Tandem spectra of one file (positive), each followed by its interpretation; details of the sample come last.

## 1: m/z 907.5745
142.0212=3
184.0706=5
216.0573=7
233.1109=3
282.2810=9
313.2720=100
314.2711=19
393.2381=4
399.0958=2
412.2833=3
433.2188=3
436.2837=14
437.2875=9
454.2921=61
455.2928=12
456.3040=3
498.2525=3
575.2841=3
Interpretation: Ion formula C42H89N2O14P2+; adduct and structure open. Retention time: 348 s.

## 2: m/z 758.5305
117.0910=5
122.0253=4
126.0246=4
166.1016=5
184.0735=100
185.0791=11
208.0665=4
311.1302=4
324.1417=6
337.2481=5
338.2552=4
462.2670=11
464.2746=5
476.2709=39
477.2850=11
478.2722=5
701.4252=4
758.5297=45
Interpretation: Best ion formula, uncertain: C41H77NO9P+. Retention time: 539 s.
Assigned peaks: m/z 117.0910 C6H13O2+; m/z 184.0735 C5H15NO4P+; m/z 758.5297 C41H77NO9P+ (precursor)

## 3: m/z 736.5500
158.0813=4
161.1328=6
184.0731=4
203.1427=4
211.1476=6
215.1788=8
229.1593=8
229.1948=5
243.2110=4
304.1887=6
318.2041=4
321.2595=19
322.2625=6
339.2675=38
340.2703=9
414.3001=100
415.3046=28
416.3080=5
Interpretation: [M+H]+ of C46H73NO6; a weak lead is CCC=CCC=CCC=CCC=CCCCCCCC(=O)OC1CCC2(C)C(CCC3C2CC(O)C2(C)C(C(C)CCC(=O)NCC(=O)O)CCC32)C1 or something close to it. Retention time: 514 s.
Assigned peaks: m/z 161.1328 C12H17+; m/z 211.1476 C16H19+; m/z 215.1788 C16H23+; m/z 229.1593 C16H21O+; m/z 229.1948 C17H25+; m/z 339.2675 C24H35O+; m/z 414.3001 C26H40NO3+
Chance of each structure for C46H73NO6 [M+H]+: CCC=CCC=CCC=CCC=CCCCCCCC(=O)OC1CCC2(C)C(CCC3C2CC(O)C2(C)C(C(C)CCC(=O)NCC(=O)O)CCC32)C1: 0.55; CCC=CCC=CCC=CCC=CCCCCCCC(=O)OC1CCC2(C)C(C1)CC(O)C1C2CCC2(C)C(C(C)CCC(=O)NCC(=O)O)CCC12 (in silico): 0.04; other: 0.41

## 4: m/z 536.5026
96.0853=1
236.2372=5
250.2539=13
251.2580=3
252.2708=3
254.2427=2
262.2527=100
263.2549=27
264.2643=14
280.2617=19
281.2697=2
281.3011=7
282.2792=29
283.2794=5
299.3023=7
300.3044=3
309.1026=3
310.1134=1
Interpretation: Tentatively the lipid Cer 34:2;O2 (C34H65NO3, [M+H]+). A better scan would help confirm this. Retention time: 538 s.
Assigned peaks: m/z 236.2372 C16H30N+; m/z 262.2527 C18H32N+; m/z 282.2792 C18H36NO+

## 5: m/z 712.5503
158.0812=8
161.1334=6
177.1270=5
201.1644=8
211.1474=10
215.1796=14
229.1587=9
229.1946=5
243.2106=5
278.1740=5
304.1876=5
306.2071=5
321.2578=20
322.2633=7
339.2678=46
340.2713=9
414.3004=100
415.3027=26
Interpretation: [M+H]+ of C44H73NO6; a weak lead is CCCCCC=CCC=CCCCCCCCC(=O)OC1CCC2(C)C(CCC3C2CC(O)C2(C)C(C(C)CCC(=O)NCC(=O)O)CCC32)C1 or something close to it. Likely class: Steroids and steroid derivatives. Retention time: 521 s.
Assigned peaks: m/z 158.0812 C7H12NO3+; m/z 177.1270 C12H17O+; m/z 201.1644 C15H21+; m/z 211.1474 C16H19+; m/z 215.1796 C16H23+; m/z 229.1587 C16H21O+; m/z 229.1946 C17H25+; m/z 243.2106 C18H27+; m/z 278.1740 C16H24NO3+; m/z 321.2578 C24H33+; m/z 339.2678 C24H35O+; m/z 414.3004 C26H40NO3+
Chance of each structure for C44H73NO6 [M+H]+: CCCCCC=CCC=CCCCCCCCC(=O)OC1CCC2(C)C(CCC3C2CC(O)C2(C)C(C(C)CCC(=O)NCC(=O)O)CCC32)C1: 0.58; other: 0.42

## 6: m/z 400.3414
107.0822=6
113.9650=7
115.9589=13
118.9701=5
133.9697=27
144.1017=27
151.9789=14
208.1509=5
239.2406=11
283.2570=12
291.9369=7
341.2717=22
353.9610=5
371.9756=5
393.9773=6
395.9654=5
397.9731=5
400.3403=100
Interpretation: Ion formula C23H46NO4+; adduct and structure open. Retention time: 363 s.

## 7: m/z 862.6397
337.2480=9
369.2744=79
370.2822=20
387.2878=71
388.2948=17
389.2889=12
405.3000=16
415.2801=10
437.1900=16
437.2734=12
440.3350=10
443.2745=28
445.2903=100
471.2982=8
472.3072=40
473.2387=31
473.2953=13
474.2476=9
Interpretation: Best ion formula, uncertain: C50H88NO10+. This ion alone may not settle the call. Retention time: 335 s.

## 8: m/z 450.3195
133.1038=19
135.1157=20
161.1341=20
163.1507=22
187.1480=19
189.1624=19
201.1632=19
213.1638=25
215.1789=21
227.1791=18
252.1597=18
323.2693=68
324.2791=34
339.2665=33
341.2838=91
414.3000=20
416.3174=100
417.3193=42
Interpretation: No confident formula. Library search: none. Retention time: 340 s.

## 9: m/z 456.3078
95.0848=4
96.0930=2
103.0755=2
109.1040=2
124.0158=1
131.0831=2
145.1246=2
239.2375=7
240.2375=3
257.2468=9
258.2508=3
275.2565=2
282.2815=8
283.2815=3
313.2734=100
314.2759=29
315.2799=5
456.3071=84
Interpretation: [M+Na]+ of C26H43NO4; best candidate, uncertain: Glycolithocholic acid, CC(CCC(=O)NCC(=O)O)C1CCC2C3CCC4CC(O)CCC4(C)C3CCC12C. Likely class: Steroids and steroid derivatives. This ion alone may not settle the call. Retention time: 342 s.
Assigned peaks: m/z 239.2375 C16H31O+; m/z 257.2468 C16H33O2+; m/z 313.2734 C19H37O3+; m/z 456.3071 C26H43NNaO4+ (precursor)

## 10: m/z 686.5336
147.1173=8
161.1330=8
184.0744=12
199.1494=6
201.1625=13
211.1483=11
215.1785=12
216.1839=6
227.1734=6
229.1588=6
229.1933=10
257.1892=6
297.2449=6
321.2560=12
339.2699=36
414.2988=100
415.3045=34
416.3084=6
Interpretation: Ion C42H72NO6+, likely [M+H]+ of C42H71NO6; structure open. Likely class: Steroids and steroid derivatives. Retention time: 516 s.
Assigned peaks: m/z 147.1173 C11H15+; m/z 161.1330 C12H17+; m/z 184.0744 C12H10NO+; m/z 201.1625 C15H21+; m/z 211.1483 C16H19+; m/z 215.1785 C16H23+; m/z 229.1588 C16H21O+; m/z 257.1892 C18H25O+; m/z 414.2988 C26H40NO3+
Chance of each structure for C42H71NO6 [M+H]+: CCCCCCC=CCCCCCCCC(=O)OC1CCC2(C)C(CCC3C2CC(O)C2(C)C(C(C)CCC(=O)NCC(=O)O)CCC32)C1: 0.48; CCCCCCC=CCCCCCCCC(=O)OC1CCC2(C)C(C1)CC(O)C1C2CCC2(C)C(C(C)CCC(=O)NCC(=O)O)CCC12 (in silico): 0.04; other: 0.48

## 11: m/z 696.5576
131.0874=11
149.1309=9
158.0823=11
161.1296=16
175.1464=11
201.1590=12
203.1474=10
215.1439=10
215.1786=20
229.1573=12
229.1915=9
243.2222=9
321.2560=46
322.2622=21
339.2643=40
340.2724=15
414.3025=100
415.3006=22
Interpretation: Best ion formula, uncertain: C44H74NO5+. This ion alone may not settle the call. Retention time: 538 s.

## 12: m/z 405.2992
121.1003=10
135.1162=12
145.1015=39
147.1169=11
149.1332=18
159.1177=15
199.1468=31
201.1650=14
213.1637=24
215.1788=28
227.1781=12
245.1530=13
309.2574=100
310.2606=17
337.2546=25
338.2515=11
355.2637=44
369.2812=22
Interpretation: [M+H]+ of C25H40O4; best candidate, uncertain: methyl (3alpha)-3-hydroxy-12-oxocholan-24-oate, COC(=O)CCC(C)C1CCC2C3CCC4CC(O)CCC4(C)C3CC(=O)C12C. Likely class: Steroids and steroid derivatives. Retention time: 368 s.
Assigned peaks: m/z 121.1003 C9H13+; m/z 135.1162 C10H15+; m/z 145.1015 C11H13+; m/z 147.1169 C11H15+; m/z 149.1332 C11H17+; m/z 213.1637 C16H21+; m/z 215.1788 C16H23+; m/z 227.1781 C17H23+; m/z 245.1530 C16H21O2+; m/z 309.2574 C23H33+; m/z 355.2637 C24H35O2+
Chance of each structure for C25H40O4 [M+H]+: methyl (3alpha)-3-hydroxy-12-oxocholan-24-oate, COC(=O)CCC(C)C1CCC2C3CCC4CC(O)CCC4(C)C3CC(=O)C12C: 0.52; COC1CCC2(C)C(CCC3C2CC(=O)C2(C)C(C(C)CCC(=O)O)CCC32)C1: 0.09; COC(=O)CCC(C)C1CCC2C3CCC4CCCCC4(C)C3C(O)C(=O)C12C: 0.08; COC(=O)CCC(C)C1CCC2C3C(=O)CC4CC(O)CCC4(C)C3CCC12C: 0.04; other: 0.27

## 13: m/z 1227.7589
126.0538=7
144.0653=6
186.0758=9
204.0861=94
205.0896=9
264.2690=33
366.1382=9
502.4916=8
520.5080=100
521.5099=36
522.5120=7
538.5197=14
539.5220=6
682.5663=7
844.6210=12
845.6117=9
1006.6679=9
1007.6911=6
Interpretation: Ion formula C60H111N2O23+; adduct and structure open. Much of the strong signal is not assigned to this ion. Retention time: 464 s.

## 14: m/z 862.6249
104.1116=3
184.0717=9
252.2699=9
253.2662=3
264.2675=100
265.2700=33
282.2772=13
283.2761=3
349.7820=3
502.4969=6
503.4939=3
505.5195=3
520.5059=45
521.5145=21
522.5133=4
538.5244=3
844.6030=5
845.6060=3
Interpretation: Best ion formula, uncertain: C46H88NO13+. This spectrum alone may not be enough to confirm it. Retention time: 494 s.
Assigned peaks: m/z 264.2675 C18H34N+; m/z 502.4969 C34H64NO+

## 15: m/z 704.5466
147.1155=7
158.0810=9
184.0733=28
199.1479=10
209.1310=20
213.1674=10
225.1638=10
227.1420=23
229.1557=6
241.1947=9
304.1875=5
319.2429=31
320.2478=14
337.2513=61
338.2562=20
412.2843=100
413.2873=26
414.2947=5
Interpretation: Best ion formula, uncertain: C42H74NO7+. Retention time: 501 s.

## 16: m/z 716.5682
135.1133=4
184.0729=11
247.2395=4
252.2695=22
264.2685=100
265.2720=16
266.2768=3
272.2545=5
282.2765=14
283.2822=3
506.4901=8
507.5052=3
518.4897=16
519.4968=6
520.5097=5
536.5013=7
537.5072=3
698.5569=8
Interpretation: Ion C40H78NO9+, likely [M+H]+ of C40H77NO9; structure open. Likely class: Sphingolipids. A better scan would help confirm this. Retention time: 503 s.
Assigned peaks: m/z 184.0729 C9H12O4+•; m/z 264.2685 C18H34N+; m/z 520.5097 C34H66NO2+; m/z 536.5013 C34H66NO3+; m/z 698.5569 C40H76NO8+

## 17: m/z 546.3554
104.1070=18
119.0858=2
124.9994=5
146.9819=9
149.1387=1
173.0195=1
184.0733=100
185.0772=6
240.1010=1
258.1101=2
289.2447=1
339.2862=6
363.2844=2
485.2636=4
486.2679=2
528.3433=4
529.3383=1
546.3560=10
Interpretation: Probably LPC 20:3, C28H52NO7P, as [M+H]+. Retention time: 354 s.
Assigned peaks: m/z 104.1070 C5H14NO+; m/z 124.9994 C2H6O4P+; m/z 184.0733 C5H15NO4P+; m/z 528.3433 C28H51NO6P+; m/z 546.3560 C28H53NO7P+ (precursor)

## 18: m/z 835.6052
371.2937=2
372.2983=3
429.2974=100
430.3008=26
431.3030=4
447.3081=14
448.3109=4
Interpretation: Best ion formula, uncertain: C50H84NaO8+. Likely class: Steroids and steroid derivatives. Retention time: 384 s.
Assigned peaks: m/z 429.2974 C25H42NaO4+; m/z 447.3081 C25H44NaO5+

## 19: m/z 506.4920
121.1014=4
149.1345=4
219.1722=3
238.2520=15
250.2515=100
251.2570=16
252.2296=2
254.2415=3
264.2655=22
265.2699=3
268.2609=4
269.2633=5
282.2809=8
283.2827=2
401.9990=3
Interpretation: Ion formula C33H64NO2+; adduct and structure open. This ion alone may not settle the call. Retention time: 546 s.

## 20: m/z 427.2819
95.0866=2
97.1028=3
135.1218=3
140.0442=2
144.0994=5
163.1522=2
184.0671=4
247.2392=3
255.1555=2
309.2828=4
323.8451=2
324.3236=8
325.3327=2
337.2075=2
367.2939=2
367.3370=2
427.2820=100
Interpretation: Ion formula C25H40NaO4+; adduct and structure open. This ion alone may not settle the call. Retention time: 368 s.

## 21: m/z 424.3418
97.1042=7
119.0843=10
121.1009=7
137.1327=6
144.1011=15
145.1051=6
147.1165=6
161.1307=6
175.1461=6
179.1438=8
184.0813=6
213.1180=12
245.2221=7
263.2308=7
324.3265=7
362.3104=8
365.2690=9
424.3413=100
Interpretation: Ion formula C25H46NO4+; adduct and structure open. Retention time: 352 s.

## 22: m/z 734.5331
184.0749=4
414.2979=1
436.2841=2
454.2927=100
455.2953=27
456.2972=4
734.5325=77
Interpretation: [M+Na]+ of C44H73NO6; a weak lead is CCCCCC=CCC=CCCCCCCCC(=O)OC1CCC2(C)C(CCC3C2CC(O)C2(C)C(C(C)CCC(=O)NCC(=O)O)CCC32)C1 or something close to it. Likely class: Steroids and steroid derivatives. Retention time: 520 s.
Assigned peaks: m/z 184.0749 C12H10NO+; m/z 454.2927 C26H41NNaO4+; m/z 734.5325 C44H73NNaO6+ (precursor)
Chance of each structure for C44H73NO6 [M+Na]+: CCCCCC=CCC=CCCCCCCCC(=O)OC1CCC2(C)C(CCC3C2CC(O)C2(C)C(C(C)CCC(=O)NCC(=O)O)CCC32)C1: 0.70; CCCCCC=CCC=CCCCCCCCC(=O)OC1CC2C(CCC3CC(O)CCC32C)C2CCC(C(C)CCC(=O)NCC(=O)O)C12C (in silico): 0.04; other: 0.26

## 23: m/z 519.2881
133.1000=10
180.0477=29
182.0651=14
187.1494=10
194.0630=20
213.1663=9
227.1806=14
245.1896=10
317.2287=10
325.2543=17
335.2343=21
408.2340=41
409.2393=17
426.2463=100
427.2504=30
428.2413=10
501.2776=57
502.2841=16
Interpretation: Best ion formula, uncertain: C28H43N2O5S+. Retention time: 318 s.
Assigned peaks: m/z 180.0477 C9H10NOS+; m/z 194.0630 C10H12NOS+; m/z 213.1663 C13H25S+; m/z 245.1896 C17H25O+; m/z 317.2287 C21H33S+; m/z 325.2543 C20H37OS+; m/z 408.2340 C26H34NOS+; m/z 426.2463 C26H36NO2S+; m/z 428.2413 C25H34NO5+; m/z 501.2776 C28H41N2O4S+; m/z 502.2841 C28H42N2O4S+•

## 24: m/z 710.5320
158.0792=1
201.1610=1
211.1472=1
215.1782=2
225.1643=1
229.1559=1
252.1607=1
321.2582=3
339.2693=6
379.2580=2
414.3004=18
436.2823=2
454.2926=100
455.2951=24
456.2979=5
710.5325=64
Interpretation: [M+Na]+ of C42H73NO6; a weak lead is CCCCCCCCCCCCCCCC(=O)OC1CCC2(C)C(CCC3C2CC(O)C2(C)C(C(C)CCC(=O)NCC(=O)O)CCC32)C1 or something close to it. Likely class: Steroids and steroid derivatives. Retention time: 536 s.
Assigned peaks: m/z 414.3004 C26H40NO3+; m/z 454.2926 C26H41NNaO4+; m/z 710.5325 C42H73NNaO6+ (precursor)
Chance of each structure for C42H73NO6 [M+Na]+: CCCCCCCCCCCCCCCC(=O)OC1CCC2(C)C(CCC3C2CC(O)C2(C)C(C(C)CCC(=O)NCC(=O)O)CCC32)C1: 0.36; CCCCCCCCCCCCCCCC(=O)OC1CCC2(C)C(C1)CC(O)C1C2CCC2(C)C(C(C)CCC(=O)NCC(=O)O)CCC12 (in silico): 0.09; CCCCCCCCCCCCCCCC(=O)OC1CC2CC(O)CCC2(C)C2CCC3(C)C(C(C)CCC(=O)NCC(=O)O)CCC3C12 (in silico): 0.03; other: 0.52

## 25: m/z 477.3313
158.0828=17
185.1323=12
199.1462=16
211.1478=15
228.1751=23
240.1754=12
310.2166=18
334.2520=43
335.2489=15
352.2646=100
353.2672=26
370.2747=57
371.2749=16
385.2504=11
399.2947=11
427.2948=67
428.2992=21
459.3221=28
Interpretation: Best ion formula, uncertain: C27H45N2O5+. Retention time: 329 s.

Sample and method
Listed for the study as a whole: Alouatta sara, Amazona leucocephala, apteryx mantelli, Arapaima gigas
Acquired on: maXis
This injection: extract: methanol (100%); order: primates; material: gall bladder; method: positive ESI, C18, maXis qTOF
Study: BileAcid - AnimalExtracts 88 positive
